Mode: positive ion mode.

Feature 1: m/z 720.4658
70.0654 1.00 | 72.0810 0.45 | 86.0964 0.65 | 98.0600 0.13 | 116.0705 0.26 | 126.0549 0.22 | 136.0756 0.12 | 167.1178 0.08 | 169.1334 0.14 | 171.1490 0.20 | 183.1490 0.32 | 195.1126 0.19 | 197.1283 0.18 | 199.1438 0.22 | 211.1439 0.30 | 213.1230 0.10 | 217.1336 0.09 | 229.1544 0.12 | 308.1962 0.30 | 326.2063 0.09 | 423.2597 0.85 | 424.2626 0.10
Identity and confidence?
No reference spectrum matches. No confident formula. Fragments with one fitting formula: 171.1490 C9H19N2O+, 169.1334 C9H17N2O+, 167.1178 C9H15N2O+, 136.0756 C8H10NO+, 126.0549 C6H8NO2+, 116.0705 C5H10NO2+, 98.0600 C5H8NO+, 86.0964 C5H12N+, 72.0810 C4H10N+, 70.0654 C4H8N+. Often a marker: 86.0964 (leucine or isoleucine immonium), 70.0654 (proline immonium); isomers are possible. Eluted at 4.5 min.

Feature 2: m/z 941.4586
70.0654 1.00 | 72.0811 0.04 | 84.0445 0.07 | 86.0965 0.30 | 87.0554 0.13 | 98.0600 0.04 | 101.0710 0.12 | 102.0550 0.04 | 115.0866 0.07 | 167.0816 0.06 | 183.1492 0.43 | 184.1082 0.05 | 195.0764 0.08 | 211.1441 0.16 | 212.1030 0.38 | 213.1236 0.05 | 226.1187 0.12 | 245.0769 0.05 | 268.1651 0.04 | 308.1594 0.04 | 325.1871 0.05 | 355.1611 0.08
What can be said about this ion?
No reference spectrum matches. No confident formula. Fragments with one fitting formula: 167.0816 C8H11N2O2+, 115.0866 C5H11N2O+, 101.0710 C4H9N2O+, 87.0554 C3H7N2O+, 86.0965 C5H12N+, 84.0445 C4H6NO+, 70.0654 C4H8N+. Often a marker: 86.0965 (leucine or isoleucine immonium), 70.0654 (proline immonium); isomers are possible. Eluted at 3.9 min.

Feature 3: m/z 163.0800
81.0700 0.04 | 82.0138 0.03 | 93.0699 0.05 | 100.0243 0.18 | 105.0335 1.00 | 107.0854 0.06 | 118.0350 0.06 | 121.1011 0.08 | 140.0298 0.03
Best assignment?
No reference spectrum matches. No confident formula. Eluted at 5.5 min.

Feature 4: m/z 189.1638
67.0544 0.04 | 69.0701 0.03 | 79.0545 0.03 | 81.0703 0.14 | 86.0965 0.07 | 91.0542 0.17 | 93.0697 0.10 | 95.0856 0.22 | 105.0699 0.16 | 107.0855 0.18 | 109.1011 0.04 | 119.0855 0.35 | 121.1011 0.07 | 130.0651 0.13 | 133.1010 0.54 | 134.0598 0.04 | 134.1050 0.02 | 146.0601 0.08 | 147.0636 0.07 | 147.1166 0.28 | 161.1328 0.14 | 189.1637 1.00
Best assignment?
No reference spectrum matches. No confident formula. Neutral losses: C2H4 to 161.1328, C3H6 to 147.1166, C4H8 to 133.1010, C5H8 to 121.1011. Fragments with one fitting formula: 161.1328 C12H17+, 147.1166 C11H15+, 133.1010 C10H13+, 121.1011 C9H13+, 119.0855 C9H11+, 109.1011 C8H13+, 107.0855 C8H11+, 105.0699 C8H9+, 95.0856 C7H11+, 93.0697 C7H9+, 91.0542 C7H7+, 81.0703 C6H9+, 79.0545 C6H7+, 69.0701 C5H9+, 67.0544 C5H7+. Often a marker: 91.0542 (benzyl or tropylium); isomers are possible. Eluted at 5.5 min.

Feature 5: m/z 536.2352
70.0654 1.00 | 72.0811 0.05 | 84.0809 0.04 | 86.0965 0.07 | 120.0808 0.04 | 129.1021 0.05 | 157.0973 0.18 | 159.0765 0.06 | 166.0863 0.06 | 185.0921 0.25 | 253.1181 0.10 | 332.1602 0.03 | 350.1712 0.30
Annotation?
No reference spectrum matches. Ranked ion formulas (unconfirmed): C24H34N5O9+, score 0.08. Fragments with one fitting formula: 159.0765 C6H11N2O3+, 157.0973 C7H13N2O2+, 86.0965 C5H12N+, 70.0654 C4H8N+. Often a marker: 70.0654 (proline immonium); isomers are possible. Eluted at 3.7 min.

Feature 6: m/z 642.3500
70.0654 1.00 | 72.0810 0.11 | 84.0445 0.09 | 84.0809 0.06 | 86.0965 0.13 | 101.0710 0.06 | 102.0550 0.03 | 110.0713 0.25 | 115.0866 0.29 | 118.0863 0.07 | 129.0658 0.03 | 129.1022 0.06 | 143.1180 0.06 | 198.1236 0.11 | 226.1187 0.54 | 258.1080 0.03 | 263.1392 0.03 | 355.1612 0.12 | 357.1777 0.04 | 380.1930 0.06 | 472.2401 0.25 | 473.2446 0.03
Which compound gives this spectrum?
Best ion formula, uncertain: C32H52NO12+. This spectrum alone may not be enough to confirm it. Confidence 0.63. Eluted at 3.8 min.
Candidates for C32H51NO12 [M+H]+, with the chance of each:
  C[N+](C)(C)CC(CC(=O)[O-])OC(=O)CCCCCCCCCCCCc1cc(O)cc(OC2OC(C(=O)O)C(O)C(O)C2O)c1 (in silico), p=11%
  other, p=89%
Peak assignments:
  70.0654: C4H8N+
  72.0810: C4H10N+
  84.0445: C4H6NO+
  84.0809: C5H10N+
  86.0965: C5H12N+
  118.0863: C5H12NO2+
  355.1612: C14H27O10+
  380.1930: C16H30NO9+
  472.2401: C19H38NO12+

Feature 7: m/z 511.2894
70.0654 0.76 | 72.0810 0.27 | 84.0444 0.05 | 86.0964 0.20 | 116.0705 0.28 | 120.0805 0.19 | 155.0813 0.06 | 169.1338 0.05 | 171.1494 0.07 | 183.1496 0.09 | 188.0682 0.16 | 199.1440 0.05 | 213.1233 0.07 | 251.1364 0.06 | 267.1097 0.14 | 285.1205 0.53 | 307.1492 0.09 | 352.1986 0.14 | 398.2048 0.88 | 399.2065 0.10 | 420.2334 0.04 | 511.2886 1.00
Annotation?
C26H40N4NaO5+; most likely C26H40N4O5 as [M+Na]+. No structure assigned. Another ion of the same compound would help confirm this. Confidence 0.88. Eluted at 4.7 min.
Peak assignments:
  70.0654: C4H8N+
  72.0810: C4H10N+
  84.0444: C4H6NO+
  86.0964: C5H12N+
  116.0705: C5H10NO2+
  120.0805: C8H10N+
  155.0813: C7H11N2O2+
  169.1338: C9H17N2O+
  171.1494: C9H19N2O+
  183.1496: C10H19N2O+
  188.0682: C9H11NNaO2+
  199.1440: C10H19N2O2+
  213.1233: C10H17N2O3+
  251.1364: C11H20N2NaO3+
  307.1492: C13H22N3NaO4+•
  352.1986: C19H27N3NaO2+
  398.2048: C20H29N3NaO4+
  511.2886: precursor

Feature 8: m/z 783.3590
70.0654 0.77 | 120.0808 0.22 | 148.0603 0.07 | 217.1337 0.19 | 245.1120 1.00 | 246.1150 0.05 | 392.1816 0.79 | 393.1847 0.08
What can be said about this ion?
Possibly a dimer of the ion at 392.1816. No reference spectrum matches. No confident formula. Fragments with one fitting formula: 120.0808 C8H10N+, 70.0654 C4H8N+. Often a marker: 120.0808 (phenylalanine immonium), 70.0654 (proline immonium); isomers are possible. Eluted at 3.4 min.

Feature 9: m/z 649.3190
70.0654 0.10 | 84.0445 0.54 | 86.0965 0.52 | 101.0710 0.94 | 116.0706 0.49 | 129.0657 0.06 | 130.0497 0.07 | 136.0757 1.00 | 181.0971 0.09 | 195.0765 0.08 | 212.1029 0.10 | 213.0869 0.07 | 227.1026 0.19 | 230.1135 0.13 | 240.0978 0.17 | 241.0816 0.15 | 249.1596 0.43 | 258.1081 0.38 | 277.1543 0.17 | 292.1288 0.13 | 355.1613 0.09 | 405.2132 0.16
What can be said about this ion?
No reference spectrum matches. No confident formula. Fragments with one fitting formula: 136.0757 C8H10NO+, 130.0497 C5H8NO3+, 129.0657 C5H9N2O2+, 116.0706 C5H10NO2+, 101.0710 C4H9N2O+, 86.0965 C5H12N+, 84.0445 C4H6NO+, 70.0654 C4H8N+. Often a marker: 136.0757 (tyrosine immonium), 86.0965 (leucine or isoleucine immonium), 84.0445 (glutamate or glutamine fragment); isomers are possible. Eluted at 3.5 min.

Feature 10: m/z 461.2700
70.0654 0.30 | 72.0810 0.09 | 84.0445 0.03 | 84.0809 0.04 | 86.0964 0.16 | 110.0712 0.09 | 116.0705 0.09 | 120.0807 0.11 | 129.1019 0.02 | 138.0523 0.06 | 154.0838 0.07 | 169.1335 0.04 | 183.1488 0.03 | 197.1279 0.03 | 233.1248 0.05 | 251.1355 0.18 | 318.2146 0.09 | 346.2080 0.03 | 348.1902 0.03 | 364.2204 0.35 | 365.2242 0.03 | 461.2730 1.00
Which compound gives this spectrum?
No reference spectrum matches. No confident formula. Fragments with one fitting formula: 169.1335 C9H17N2O+, 120.0807 C8H10N+, 116.0705 C5H10NO2+, 110.0712 C5H8N3+, 86.0964 C5H12N+, 84.0809 C5H10N+, 84.0445 C4H6NO+, 72.0810 C4H10N+, 70.0654 C4H8N+. Often a marker: 120.0807 (phenylalanine immonium), 110.0712 (histidine immonium), 86.0964 (leucine or isoleucine immonium); isomers are possible. Eluted at 4.2 min.

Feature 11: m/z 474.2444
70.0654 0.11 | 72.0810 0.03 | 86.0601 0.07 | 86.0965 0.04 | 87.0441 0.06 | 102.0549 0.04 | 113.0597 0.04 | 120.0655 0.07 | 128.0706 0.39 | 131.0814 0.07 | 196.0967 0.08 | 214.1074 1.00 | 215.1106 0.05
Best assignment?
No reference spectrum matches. Ranked ion formulas (unconfirmed): C21H36N3O9+, score 0.54. The first would be C21H35N3O9 as [M+H]+. Under C21H36N3O9+: main product ions: 214.1074 C10H16NO4+, 196.0967 C10H14NO3+, 131.0814 C5H11N2O2+, 128.0706 C6H10NO2+, 120.0655 C4H10NO3+, 113.0597 C6H9O2+, 102.0549 C4H8NO2+, 87.0441 C4H7O2+, 86.0601 C4H8NO+, 70.0654 C4H8N+. Eluted at 3.8 min.

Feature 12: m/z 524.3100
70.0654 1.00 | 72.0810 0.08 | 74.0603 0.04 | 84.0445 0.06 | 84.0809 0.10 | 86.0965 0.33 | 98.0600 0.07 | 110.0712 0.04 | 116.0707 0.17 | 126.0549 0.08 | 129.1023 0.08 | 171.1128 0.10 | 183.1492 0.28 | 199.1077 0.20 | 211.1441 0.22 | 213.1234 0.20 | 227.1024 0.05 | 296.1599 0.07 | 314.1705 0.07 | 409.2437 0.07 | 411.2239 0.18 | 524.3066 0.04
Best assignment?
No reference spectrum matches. No confident formula. Fragments with one fitting formula: 171.1128 C8H15N2O2+, 129.1023 C6H13N2O+, 126.0549 C6H8NO2+, 116.0707 C5H10NO2+, 98.0600 C5H8NO+, 86.0965 C5H12N+, 84.0809 C5H10N+, 84.0445 C4H6NO+, 72.0810 C4H10N+, 70.0654 C4H8N+. Often a marker: 86.0965 (leucine or isoleucine immonium), 70.0654 (proline immonium); isomers are possible. Eluted at 3.7 min.

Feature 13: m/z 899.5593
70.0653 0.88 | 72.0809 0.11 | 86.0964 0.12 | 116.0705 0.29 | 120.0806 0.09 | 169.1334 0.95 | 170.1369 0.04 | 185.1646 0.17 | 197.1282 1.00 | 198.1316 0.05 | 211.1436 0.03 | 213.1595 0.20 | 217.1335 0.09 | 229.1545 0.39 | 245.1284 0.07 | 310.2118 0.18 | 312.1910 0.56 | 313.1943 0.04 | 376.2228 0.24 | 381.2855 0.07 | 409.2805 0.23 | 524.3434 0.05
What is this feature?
Best ion formula, uncertain: C44H76N8NaO10+. Another ion of the same compound would help confirm this. Confidence 0.63. Eluted at 4.2 min.
Peak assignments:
  70.0653: C4H8N+
  72.0809: C4H10N+
  86.0964: C5H12N+
  116.0705: C5H10NO2+
  120.0806: C8H10N+
  169.1334: C9H17N2O+
  185.1646: C10H21N2O+
  197.1282: C10H17N2O2+
  213.1595: C11H21N2O2+
  217.1335: C13H17N2O+
  229.1545: C11H21N2O3+
  245.1284: C14H17N2O2+
  310.2118: C16H28N3O3+

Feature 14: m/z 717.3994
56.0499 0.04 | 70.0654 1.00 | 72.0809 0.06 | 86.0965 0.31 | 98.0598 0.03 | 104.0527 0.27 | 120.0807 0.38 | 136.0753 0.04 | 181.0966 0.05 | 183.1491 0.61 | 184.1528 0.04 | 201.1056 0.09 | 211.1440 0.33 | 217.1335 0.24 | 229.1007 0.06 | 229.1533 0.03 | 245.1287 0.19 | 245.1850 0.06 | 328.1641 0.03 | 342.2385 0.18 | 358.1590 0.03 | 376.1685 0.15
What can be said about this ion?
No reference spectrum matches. No confident formula. Fragments with one fitting formula: 120.0807 C8H10N+, 86.0965 C5H12N+, 72.0809 C4H10N+, 70.0654 C4H8N+. Often a marker: 120.0807 (phenylalanine immonium), 86.0965 (leucine or isoleucine immonium), 70.0654 (proline immonium); isomers are possible. Eluted at 5.1 min.

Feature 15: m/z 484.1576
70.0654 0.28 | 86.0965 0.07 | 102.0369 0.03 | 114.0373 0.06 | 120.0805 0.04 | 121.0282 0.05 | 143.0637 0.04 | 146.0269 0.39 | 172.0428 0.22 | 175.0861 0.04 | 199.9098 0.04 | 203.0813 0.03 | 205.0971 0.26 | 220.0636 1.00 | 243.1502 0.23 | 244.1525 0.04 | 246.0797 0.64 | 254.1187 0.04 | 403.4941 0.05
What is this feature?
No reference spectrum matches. No confident formula. Fragments with one fitting formula: 86.0965 C5H12N+, 70.0654 C4H8N+. Often a marker: 70.0654 (proline immonium); isomers are possible. Eluted at 5.6 min.

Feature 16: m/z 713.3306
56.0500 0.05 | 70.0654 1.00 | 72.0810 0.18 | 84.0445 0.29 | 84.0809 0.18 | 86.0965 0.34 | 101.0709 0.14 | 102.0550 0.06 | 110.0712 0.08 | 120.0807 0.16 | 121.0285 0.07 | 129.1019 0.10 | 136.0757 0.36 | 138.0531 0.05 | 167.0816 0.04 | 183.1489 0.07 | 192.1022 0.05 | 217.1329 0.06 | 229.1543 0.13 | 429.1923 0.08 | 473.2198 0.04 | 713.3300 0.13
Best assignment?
C33H50N6NaO8S+; most likely C33H50N6O8S as [M+Na]+. No structure assigned. Another ion of the same compound would help confirm this. Confidence 0.78. Eluted at 4.5 min.
Peak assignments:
  56.0500: C3H6N+
  70.0654: C4H8N+
  72.0810: C4H10N+
  84.0445: C4H6NO+
  84.0809: C5H10N+
  86.0965: C5H12N+
  101.0709: C4H9N2O+
  102.0550: C4H8NO2+
  110.0712: C5H8N3+
  120.0807: C8H10N+
  121.0285: C7H5O2+
  129.1019: C6H13N2O+
  136.0757: C8H10NO+
  138.0531: C5H9NNaO2+
  167.0816: C8H11N2O2+
  183.1489: C10H19N2O+
  192.1022: C11H14NO2+
  217.1329: C13H17N2O+
  229.1543: C11H21N2O3+
  713.3300: precursor

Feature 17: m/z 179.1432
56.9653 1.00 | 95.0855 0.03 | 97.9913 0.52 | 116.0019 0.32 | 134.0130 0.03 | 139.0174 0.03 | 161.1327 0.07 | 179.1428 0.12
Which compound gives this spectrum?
Best ion formula, uncertain: C12H19O+. This spectrum alone may not be enough to confirm it. Much of the strong signal is not assigned to this ion. Eluted at 5.5 min.

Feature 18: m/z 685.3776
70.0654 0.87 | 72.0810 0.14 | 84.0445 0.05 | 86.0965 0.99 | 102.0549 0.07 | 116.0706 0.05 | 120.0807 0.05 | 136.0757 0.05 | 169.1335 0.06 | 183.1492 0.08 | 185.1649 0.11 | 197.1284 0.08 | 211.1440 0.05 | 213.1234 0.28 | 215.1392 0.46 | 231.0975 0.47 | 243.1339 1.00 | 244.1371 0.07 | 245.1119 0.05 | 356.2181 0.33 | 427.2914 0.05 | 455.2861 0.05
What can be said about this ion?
C31H53N6O11+; most likely C31H52N6O11 as [M+H]+. No structure assigned. Confidence 0.84. Eluted at 4.1 min.
Peak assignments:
  70.0654: C4H8N+
  72.0810: C4H10N+
  84.0445: C4H6NO+
  86.0965: C5H12N+
  102.0549: C4H8NO2+
  116.0706: C5H10NO2+
  120.0807: C8H10N+
  136.0757: C8H10NO+
  169.1335: C9H17N2O+
  183.1492: C10H19N2O+
  185.1649: C10H21N2O+
  197.1284: C10H17N2O2+
  211.1440: C11H19N2O2+
  213.1234: C10H17N2O3+
  215.1392: C10H19N2O3+
  231.0975: C9H15N2O5+
  243.1339: C11H19N2O4+
  356.2181: C17H30N3O5+

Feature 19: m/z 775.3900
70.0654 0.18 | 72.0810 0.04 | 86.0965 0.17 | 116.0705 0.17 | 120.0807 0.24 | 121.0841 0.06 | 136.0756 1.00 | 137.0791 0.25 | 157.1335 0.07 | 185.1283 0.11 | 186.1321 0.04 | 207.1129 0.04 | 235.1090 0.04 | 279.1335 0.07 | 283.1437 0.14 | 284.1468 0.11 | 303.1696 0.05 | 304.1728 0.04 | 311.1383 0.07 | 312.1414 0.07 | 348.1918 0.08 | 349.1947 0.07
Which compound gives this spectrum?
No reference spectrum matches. No confident formula. Fragments with one fitting formula: 157.1335 C8H17N2O+, 136.0756 C8H10NO+, 120.0807 C8H10N+, 116.0705 C5H10NO2+, 86.0965 C5H12N+, 70.0654 C4H8N+. Often a marker: 136.0756 (tyrosine immonium), 120.0807 (phenylalanine immonium), 86.0965 (leucine or isoleucine immonium); isomers are possible. Eluted at 4.6 min.

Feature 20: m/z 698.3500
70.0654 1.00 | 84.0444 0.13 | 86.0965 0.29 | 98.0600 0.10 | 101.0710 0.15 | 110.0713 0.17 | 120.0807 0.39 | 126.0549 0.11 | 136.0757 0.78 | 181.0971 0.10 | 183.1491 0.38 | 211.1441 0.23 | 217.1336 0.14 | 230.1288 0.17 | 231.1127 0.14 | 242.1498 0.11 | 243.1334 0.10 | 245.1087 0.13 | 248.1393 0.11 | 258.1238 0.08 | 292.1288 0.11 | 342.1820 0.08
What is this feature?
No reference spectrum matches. Ranked ion formulas (unconfirmed): C33H52N3O13+, score 0.19. Fragments with one fitting formula: 136.0757 C8H10NO+, 126.0549 C6H8NO2+, 120.0807 C8H10N+, 110.0713 C5H8N3+, 101.0710 C4H9N2O+, 98.0600 C5H8NO+, 86.0965 C5H12N+, 84.0444 C4H6NO+, 70.0654 C4H8N+. Often a marker: 136.0757 (tyrosine immonium), 120.0807 (phenylalanine immonium), 110.0713 (histidine immonium); isomers are possible. Eluted at 4.3 min.

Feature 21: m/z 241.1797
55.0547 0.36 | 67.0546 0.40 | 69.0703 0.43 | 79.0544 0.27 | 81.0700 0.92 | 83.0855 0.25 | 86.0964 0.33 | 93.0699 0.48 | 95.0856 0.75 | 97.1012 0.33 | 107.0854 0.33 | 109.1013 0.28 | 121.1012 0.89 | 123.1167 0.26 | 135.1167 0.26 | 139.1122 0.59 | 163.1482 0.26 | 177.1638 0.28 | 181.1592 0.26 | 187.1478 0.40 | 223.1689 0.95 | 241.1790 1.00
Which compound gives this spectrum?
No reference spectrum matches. No confident formula. Neutral losses: H2O to 223.1689, 3 H2O to 187.1478, C2H4O2 to 181.1592, CH2O2 + H2O to 177.1638. Fragments with one fitting formula: 163.1482 C12H19+, 139.1122 C9H15O+, 135.1167 C10H15+, 123.1167 C9H15+, 121.1012 C9H13+, 109.1013 C8H13+, 107.0854 C8H11+, 97.1012 C7H13+, 95.0856 C7H11+, 93.0699 C7H9+, 83.0855 C6H11+, 81.0700 C6H9+, 79.0544 C6H7+, 69.0703 C5H9+, 67.0546 C5H7+, 55.0547 C4H7+. Eluted at 5.4 min.

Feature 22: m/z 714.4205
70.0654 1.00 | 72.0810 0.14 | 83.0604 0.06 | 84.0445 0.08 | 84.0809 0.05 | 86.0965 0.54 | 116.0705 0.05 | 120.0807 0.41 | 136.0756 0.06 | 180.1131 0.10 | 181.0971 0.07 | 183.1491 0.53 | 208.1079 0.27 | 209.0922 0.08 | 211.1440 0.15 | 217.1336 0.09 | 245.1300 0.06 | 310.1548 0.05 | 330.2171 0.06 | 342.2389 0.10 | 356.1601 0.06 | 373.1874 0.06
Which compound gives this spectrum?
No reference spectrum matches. No confident formula. Fragments with one fitting formula: 136.0756 C8H10NO+, 120.0807 C8H10N+, 86.0965 C5H12N+, 84.0445 C4H6NO+, 83.0604 C4H7N2+, 72.0810 C4H10N+, 70.0654 C4H8N+. Often a marker: 120.0807 (phenylalanine immonium), 86.0965 (leucine or isoleucine immonium), 70.0654 (proline immonium); isomers are possible. Eluted at 4.7 min.

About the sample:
Source given for the study: food fermentation metagenome
Acquired on: Q Exactive
Preparation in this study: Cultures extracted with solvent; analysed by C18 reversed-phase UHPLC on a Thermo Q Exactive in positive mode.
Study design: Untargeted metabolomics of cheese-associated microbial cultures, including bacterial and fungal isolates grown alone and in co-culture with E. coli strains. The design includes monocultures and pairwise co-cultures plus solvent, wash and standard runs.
Method: C18 RP-UHPLC positive, Q Exactive
Title: cheese cultures - Jan 2018
Keywords: cheese, bacteria, fungi, untargeted
Accession: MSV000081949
